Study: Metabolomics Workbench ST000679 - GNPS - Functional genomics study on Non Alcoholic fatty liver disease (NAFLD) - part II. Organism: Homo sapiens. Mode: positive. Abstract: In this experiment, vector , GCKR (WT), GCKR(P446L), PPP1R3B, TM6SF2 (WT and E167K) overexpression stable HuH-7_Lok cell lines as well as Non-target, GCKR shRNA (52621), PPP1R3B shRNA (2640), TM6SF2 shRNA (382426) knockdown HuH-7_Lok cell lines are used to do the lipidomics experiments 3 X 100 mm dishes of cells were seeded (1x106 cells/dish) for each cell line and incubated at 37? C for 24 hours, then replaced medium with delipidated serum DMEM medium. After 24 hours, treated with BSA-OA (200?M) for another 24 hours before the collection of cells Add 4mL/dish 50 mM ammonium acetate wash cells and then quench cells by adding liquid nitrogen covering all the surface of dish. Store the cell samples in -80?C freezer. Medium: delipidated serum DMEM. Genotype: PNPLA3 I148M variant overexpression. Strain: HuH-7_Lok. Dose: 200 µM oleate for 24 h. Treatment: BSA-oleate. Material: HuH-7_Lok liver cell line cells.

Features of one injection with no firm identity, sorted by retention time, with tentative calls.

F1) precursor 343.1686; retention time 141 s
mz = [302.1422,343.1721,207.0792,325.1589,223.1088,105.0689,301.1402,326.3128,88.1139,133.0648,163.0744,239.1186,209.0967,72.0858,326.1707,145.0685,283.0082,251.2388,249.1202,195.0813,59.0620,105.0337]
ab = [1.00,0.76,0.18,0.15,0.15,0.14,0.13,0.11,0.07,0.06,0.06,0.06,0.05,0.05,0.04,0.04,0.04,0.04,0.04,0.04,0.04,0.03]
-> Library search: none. Formula candidates: C16H27N2O4S+ (score 0.44, explains 64%). Precursor loses H2O to 325.1589.

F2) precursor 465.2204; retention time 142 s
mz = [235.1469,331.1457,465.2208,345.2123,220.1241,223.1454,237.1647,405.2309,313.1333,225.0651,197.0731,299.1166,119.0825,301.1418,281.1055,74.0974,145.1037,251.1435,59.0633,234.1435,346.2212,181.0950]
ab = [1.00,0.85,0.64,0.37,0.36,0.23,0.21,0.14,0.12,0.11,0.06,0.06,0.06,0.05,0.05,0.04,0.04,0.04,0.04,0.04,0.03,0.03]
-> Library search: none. Formula candidates: C27H33N2O3S+ (score 0.22, explains 94%).

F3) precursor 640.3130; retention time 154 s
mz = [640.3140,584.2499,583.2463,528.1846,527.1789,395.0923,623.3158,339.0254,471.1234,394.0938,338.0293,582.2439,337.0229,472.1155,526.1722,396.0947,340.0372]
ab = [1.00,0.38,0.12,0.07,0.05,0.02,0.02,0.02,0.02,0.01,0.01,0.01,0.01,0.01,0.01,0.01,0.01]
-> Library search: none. Formula candidates: C30H51NNaO10S+ (score 0.11, explains 87%). Precursor loses C4H8 to 584.2499.

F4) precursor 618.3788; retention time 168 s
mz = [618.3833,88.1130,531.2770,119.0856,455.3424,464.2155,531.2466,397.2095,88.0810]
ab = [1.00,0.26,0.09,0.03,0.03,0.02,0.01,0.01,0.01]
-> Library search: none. No confident formula. By mass alone: 119.0856 C9H11+, 88.1130 C5H14N+.

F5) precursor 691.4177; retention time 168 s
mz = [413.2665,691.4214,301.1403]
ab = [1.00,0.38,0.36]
ann = ["","precursor","C16H22NaO4+"]
-> Best ion formula, uncertain: C40H60NaO8+.

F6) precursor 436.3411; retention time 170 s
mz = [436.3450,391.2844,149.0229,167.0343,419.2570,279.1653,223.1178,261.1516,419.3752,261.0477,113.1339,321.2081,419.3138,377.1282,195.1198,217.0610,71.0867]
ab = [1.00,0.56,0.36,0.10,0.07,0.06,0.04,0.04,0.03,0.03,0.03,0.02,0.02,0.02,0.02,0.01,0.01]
ann = ["precursor","C24H39O4+","C8H5O3+","C8H7O4+","","","","","","","","","","","","",""]
-> Best ion formula, uncertain: C26H46NO4+. The call may need more than this one scan.

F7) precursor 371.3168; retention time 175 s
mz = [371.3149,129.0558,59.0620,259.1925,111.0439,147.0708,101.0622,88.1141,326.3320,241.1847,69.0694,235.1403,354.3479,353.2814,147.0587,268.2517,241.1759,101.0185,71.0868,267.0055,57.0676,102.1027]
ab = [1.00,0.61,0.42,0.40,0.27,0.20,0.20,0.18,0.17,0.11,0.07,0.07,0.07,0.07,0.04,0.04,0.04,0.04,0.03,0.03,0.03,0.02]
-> Ion formula C22H43O4+; adduct and structure open. A better scan would help confirm this.

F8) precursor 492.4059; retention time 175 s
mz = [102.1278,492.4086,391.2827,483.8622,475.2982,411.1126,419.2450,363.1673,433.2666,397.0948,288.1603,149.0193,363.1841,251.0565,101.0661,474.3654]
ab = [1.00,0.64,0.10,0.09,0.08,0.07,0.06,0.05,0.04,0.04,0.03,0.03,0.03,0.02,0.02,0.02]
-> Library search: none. Formula candidates: C30H54NO4+ (score 0.16, explains 35%). By mass alone: 102.1278 C6H16N+.

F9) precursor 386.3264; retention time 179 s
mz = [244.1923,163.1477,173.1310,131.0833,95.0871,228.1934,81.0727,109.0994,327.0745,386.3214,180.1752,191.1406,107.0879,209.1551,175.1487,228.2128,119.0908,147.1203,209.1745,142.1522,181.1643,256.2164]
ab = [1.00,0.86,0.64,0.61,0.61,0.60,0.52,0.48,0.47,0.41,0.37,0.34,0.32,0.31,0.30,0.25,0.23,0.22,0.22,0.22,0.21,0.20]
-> Best ion formula, uncertain: C22H44NO4+. A better scan would help confirm this.

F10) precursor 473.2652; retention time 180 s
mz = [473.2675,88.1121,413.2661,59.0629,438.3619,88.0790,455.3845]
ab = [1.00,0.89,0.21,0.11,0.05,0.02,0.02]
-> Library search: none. Formula candidates: C26H37N2O6+ (score 0.15, explains 56%). By mass alone: 88.1121 C5H14N+.

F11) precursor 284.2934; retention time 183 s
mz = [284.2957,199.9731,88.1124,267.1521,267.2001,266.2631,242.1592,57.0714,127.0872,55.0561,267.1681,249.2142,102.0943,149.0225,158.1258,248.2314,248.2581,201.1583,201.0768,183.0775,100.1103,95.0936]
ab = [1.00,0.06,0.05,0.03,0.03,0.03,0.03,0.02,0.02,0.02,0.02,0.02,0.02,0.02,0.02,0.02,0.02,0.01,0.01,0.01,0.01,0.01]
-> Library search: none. No confident formula. By mass alone: 88.1124 C5H14N+.

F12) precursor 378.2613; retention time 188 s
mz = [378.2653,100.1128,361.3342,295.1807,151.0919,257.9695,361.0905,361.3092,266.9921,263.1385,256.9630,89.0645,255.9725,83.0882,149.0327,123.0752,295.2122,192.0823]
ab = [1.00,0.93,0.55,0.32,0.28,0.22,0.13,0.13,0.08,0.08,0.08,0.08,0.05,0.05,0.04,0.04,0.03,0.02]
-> Best ion formula, uncertain: C22H36NO4+. A better scan would help confirm this.

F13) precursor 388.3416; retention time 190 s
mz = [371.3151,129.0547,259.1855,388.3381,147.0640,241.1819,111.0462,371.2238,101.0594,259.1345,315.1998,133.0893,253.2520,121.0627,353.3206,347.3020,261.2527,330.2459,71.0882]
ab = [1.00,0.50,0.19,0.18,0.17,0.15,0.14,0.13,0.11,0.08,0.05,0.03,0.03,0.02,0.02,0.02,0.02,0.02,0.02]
ann = ["C22H43O4+","C6H9O3+","","precursor","C6H11O4+","","","","C5H9O2+","","","","","","","","","",""]
-> Best ion formula, uncertain: C22H46NO4+. Another ion of the same compound would help confirm this.

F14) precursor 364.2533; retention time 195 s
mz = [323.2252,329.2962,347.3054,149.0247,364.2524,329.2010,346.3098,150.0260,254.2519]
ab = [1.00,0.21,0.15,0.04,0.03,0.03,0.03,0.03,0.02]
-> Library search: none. Formula candidates: C18H38NO4S+ (score 0.16, explains 45%).

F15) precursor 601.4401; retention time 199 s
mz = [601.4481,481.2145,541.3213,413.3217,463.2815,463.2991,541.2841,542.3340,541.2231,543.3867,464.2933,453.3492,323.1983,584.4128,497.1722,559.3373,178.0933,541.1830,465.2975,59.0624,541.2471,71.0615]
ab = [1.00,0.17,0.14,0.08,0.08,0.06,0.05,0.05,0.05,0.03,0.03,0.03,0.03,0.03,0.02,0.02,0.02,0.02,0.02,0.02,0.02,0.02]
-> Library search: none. No confident formula. Precursor loses NH3 to 584.4128. By mass alone: 71.0615 C3H7N2+.
